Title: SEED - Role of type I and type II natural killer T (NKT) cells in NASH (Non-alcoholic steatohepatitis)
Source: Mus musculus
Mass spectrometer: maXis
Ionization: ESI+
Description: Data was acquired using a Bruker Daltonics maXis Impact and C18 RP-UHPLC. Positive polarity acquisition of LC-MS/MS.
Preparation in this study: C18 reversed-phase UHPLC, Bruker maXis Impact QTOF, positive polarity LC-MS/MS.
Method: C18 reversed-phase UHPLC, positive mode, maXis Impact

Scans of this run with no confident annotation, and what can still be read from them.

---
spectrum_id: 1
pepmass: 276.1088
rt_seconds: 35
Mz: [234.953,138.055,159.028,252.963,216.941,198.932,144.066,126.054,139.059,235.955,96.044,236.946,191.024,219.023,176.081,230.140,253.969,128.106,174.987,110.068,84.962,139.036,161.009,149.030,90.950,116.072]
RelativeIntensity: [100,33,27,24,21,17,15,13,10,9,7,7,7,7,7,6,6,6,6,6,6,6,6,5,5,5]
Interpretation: Mass differences fit C5H8O4 to 144.066. Fragments with one fitting formula: 144.066 C6H10NO3+, 116.072 C5H10NO2+.

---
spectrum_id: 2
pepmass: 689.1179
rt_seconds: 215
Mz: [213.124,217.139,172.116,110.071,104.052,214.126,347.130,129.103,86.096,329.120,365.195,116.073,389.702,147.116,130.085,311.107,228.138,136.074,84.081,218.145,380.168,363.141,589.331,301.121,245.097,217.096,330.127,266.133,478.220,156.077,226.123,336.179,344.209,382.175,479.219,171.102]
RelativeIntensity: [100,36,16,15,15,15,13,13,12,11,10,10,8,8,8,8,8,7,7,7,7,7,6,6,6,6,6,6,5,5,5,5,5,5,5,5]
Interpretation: Fragments with one fitting formula: 86.096 C5H12N+, 84.081 C5H10N+.

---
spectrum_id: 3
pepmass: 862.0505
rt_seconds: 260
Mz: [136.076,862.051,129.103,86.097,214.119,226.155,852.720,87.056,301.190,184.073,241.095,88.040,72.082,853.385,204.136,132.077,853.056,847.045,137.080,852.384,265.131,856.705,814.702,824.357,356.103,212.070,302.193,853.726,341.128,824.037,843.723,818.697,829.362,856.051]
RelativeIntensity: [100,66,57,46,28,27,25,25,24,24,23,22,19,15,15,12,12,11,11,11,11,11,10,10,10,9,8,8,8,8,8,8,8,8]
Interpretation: Fragments with one fitting formula: 88.040 C3H6NO2+, 87.056 C3H7N2O+, 86.097 C5H12N+, 72.082 C4H10N+.

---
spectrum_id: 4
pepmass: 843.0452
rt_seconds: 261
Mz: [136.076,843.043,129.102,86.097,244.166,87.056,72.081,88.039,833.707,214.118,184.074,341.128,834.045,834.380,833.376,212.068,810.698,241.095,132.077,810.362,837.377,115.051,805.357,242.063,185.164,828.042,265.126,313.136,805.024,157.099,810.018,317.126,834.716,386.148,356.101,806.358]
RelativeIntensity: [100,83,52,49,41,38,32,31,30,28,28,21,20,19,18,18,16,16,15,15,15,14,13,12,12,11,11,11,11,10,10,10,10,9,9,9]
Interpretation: Fragments with one fitting formula: 88.039 C3H6NO2+, 87.056 C3H7N2O+, 86.097 C5H12N+, 72.081 C4H10N+.

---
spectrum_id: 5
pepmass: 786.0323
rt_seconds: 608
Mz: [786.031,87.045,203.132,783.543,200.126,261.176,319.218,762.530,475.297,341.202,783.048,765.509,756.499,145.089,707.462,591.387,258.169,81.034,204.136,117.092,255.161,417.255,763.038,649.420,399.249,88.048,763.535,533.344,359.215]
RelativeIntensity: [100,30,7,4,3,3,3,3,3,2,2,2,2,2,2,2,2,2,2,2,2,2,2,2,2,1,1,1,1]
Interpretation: Fragments with one fitting formula: 117.092 C6H13O2+, 87.045 C4H7O2+.

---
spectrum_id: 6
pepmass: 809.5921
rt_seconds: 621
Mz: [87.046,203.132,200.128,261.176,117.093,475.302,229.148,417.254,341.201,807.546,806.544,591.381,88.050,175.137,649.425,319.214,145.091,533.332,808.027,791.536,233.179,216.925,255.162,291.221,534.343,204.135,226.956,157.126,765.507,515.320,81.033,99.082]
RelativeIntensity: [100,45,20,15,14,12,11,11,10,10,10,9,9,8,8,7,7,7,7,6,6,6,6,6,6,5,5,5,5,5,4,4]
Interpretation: Fragments with one fitting formula: 117.093 C6H13O2+, 87.046 C4H7O2+.

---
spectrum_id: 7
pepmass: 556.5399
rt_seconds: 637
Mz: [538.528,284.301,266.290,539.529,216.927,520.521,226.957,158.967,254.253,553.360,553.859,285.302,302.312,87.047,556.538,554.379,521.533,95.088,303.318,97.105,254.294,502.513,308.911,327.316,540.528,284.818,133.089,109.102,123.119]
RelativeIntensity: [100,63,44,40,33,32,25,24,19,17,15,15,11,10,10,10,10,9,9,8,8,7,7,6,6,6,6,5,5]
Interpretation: Mass differences fit H2O to 538.528, 2 H2O to 520.521. Fragments with one fitting formula: 109.102 C8H13+.

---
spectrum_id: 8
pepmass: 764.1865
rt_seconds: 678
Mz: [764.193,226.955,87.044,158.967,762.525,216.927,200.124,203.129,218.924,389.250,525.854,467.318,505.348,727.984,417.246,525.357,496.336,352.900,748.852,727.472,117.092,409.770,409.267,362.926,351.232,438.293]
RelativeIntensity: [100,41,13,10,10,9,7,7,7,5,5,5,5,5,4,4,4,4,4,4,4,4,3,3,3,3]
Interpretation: Fragments with one fitting formula: 117.092 C6H13O2+, 87.044 C4H7O2+.

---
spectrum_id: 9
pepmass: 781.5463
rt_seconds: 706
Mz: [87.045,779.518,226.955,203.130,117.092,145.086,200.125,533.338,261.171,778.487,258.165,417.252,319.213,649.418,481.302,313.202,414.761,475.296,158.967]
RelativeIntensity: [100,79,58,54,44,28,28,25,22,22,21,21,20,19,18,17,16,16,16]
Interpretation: Fragments with one fitting formula: 117.092 C6H13O2+, 87.045 C4H7O2+.
